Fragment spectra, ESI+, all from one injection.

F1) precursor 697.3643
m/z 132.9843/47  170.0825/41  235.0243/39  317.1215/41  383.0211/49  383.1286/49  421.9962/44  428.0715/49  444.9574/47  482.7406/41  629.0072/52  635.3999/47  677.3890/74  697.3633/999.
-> Tentative composition C30H58NaO16+. This ion alone may not settle the call. Eluted at 179 s.

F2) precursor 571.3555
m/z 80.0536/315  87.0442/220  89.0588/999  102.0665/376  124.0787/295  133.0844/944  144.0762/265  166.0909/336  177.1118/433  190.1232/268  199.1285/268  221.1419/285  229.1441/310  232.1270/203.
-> Low-mass fragments fit 144.0762 C5H10N3O2+, 89.0588 C4H9O2+, 87.0442 C4H7O2+. Formula: undetermined. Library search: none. Eluted at 245 s.

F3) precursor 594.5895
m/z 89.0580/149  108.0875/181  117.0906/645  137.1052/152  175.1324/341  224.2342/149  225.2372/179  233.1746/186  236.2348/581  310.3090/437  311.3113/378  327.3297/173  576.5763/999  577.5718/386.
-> Precursor loses H2O to 576.5763. Formula: undetermined. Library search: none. Eluted at 556 s.

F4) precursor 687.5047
m/z 216.1375/102  227.7910/79  234.1768/79  245.0999/69[C9H18NaO6+]  279.0630/77  355.2452/999  356.2417/83  389.2333/73  412.2036/73  583.2163/83  585.6658/71  684.0953/66  684.4186/75  685.3050/150.
-> Ion C36H72NaO10+, likely [2M+Na]+ of C18H36O5; structure open. This ion alone may not settle the call. (p = 0.81). Eluted at 284 s.

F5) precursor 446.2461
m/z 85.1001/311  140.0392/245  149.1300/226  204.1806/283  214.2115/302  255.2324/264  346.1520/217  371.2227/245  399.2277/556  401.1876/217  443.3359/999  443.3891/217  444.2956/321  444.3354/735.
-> Precursor loses C2H7N to 401.1876. Low-mass fragments fit 85.1001 C6H13+. Formula: undetermined. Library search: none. Eluted at 560 s.

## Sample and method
Source: Homo sapiens
Acquired on: maXis impact HD
Sample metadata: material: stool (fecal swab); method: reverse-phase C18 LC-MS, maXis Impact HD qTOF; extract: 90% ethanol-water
Project: American Gut Phase 1 - Metabolomics
Tags: human, stool, fecal, metabolome
